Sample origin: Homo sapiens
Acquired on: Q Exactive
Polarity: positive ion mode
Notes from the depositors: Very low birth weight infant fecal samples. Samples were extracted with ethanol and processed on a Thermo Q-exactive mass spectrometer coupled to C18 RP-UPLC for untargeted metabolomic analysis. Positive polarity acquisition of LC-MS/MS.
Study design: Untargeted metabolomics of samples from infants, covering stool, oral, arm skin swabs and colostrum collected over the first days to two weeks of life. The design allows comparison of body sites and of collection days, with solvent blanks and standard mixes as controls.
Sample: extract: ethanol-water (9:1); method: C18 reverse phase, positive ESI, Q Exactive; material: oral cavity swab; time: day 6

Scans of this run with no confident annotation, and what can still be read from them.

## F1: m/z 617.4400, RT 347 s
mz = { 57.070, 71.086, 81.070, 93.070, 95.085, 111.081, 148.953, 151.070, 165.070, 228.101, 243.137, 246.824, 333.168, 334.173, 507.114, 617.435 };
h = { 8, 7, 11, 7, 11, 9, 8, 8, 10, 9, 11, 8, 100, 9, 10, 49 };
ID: C35H62NaO7+; most likely C35H62O7 as [M+Na]+. No structure assigned. This ion alone may not settle the call.
Annotated peaks: 57.070 = C4H9+ | 71.086 = C5H11+ | 81.070 = C6H9+ | 93.070 = C7H9+ | 95.085 = C7H11+ | 111.081 = C7H11O+ | 165.070 = C13H9+ | 617.435 = C35H62NaO7+ precursor

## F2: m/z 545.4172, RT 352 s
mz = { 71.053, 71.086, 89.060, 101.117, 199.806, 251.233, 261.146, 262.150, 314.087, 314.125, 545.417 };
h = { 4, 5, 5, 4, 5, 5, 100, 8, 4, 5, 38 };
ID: Ion formula probably C32H58NaO5+. A better scan would help confirm this.
Annotated peaks: 71.086 = C5H11+ | 261.146 = C14H22NaO3+ | 545.417 = C32H58NaO5+ precursor

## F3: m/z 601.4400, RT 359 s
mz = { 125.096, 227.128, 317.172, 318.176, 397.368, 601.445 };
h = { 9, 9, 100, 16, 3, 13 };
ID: Ion formula probably C35H62NaO6+. This ion alone may not settle the call.
Annotated peaks: 227.128 = C12H19O4+ | 317.172 = C17H26NaO4+ | 601.445 = C35H62NaO6+ precursor

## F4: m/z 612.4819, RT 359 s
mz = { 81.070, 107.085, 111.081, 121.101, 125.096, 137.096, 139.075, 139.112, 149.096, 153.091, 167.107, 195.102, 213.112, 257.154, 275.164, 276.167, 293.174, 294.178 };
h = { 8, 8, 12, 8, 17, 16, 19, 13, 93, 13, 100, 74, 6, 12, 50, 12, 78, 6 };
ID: Formula candidates: C35H66NO7+, score 0.60. Assuming C35H66NO7+: assigned ions: 293.174 C17H25O4+, 275.164 C17H23O3+, 257.154 C17H21O2+, 213.112 C11H17O4+, 195.102 C11H15O3+, 167.107 C10H15O2+, 153.091 C9H13O2+, 139.112 C9H15O+, 139.075 C8H11O2+, 137.096 C9H13O+, 111.081 C7H11O+, 107.085 C8H11+, 81.070 C6H9+.

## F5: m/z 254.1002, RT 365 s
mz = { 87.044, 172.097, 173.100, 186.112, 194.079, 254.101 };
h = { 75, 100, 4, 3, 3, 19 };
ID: [M+Na]+ of C10H17NO5; best candidate, uncertain: 2-[acetyl(2-acetyloxyethyl)amino]ethyl acetate, CC(=O)OCCN(CCOC(C)=O)C(C)=O.
Candidates for C10H17NO5 [M+Na]+, with the chance of each: 0.65 2-[acetyl(2-acetyloxyethyl)amino]ethyl acetate, CC(=O)OCCN(CCOC(C)=O)C(C)=O | 0.35 other
Annotated peaks: 87.044 = C4H7O2+ | 172.097 = C8H14NO3+ (loss of C2H3NaO2) | 254.101 = C10H17NNaO5+ precursor

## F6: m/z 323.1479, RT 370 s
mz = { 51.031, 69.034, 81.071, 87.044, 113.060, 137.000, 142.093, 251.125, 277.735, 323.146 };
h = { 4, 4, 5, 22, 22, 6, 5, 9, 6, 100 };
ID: Ion formula probably C15H24NaO6+. A better scan would help confirm this.
Annotated peaks: 69.034 = C4H5O+ | 81.071 = C6H9+ | 87.044 = C4H7O2+ | 113.060 = C6H9O2+ | 251.125 = C12H20NaO4+ (loss of C3H4O2) | 323.146 = C15H24NaO6+ precursor

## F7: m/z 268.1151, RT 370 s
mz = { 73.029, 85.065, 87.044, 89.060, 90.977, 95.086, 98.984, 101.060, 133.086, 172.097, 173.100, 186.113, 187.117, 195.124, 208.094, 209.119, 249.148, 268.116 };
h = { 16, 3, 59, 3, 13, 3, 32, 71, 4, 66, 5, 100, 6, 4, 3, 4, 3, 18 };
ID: C11H19NNaO5+; most likely C11H19NO5 as [M+Na]+. No structure assigned. Class: Carboxylic acids and derivatives. This ion alone may not settle the call.
Annotated peaks: 73.029 = C3H5O2+ | 87.044 = C4H7O2+ | 101.060 = C5H9O2+ | 172.097 = C8H14NO3+ (loss of C3H5NaO2) | 186.113 = C9H16NO3+ (loss of C2H3NaO2) | 268.116 = C11H19NNaO5+ precursor

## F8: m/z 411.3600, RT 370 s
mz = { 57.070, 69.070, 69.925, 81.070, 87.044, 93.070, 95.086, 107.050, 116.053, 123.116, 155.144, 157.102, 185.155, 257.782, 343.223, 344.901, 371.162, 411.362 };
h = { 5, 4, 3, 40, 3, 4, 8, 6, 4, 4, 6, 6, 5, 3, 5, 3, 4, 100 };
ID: C29H47O+; most likely C29H46O as [M+H]+. No structure assigned. Class: Steroids and steroid derivatives.
Candidates for C29H46O [M+H]+, with the chance of each: 0.53 Stigmasta-3,5-dien-7-one, CCC(CCC(C)C1CCC2C3C(=O)C=C4C=CCCC4(C)C3CCC12C)C(C)C | 0.06 Stigmasta-4,6-dien-3-one, CCC(CCC(C)C1CCC2C3C=CC4=CC(=O)CCC4(C)C3CCC12C)C(C)C | 0.05 CCC(CCC(C)C1CCC2C3CC(=O)C4=CC=CCC4(C)C3CCC12C)C(C)C | 0.36 other
Annotated peaks: 57.070 = C4H9+ | 69.070 = C5H9+ | 81.070 = C6H9+ | 93.070 = C7H9+ | 95.086 = C7H11+ | 107.050 = C7H7O+ | 123.116 = C9H15+ | 155.144 = C10H19O+ | 157.102 = C12H13+ | 411.362 = C29H47O+ precursor
